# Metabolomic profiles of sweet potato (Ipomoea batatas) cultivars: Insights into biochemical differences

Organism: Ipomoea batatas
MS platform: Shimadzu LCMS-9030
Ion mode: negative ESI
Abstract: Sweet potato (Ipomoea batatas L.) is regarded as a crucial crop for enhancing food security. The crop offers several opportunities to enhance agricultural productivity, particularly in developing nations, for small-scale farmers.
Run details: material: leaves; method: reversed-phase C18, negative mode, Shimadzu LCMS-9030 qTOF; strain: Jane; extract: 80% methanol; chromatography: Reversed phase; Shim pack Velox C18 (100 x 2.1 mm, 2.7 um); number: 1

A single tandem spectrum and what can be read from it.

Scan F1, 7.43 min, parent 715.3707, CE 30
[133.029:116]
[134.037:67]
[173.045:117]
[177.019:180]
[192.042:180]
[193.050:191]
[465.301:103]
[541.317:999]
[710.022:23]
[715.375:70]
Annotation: Formula candidates: C39H55O12- 0.36. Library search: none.
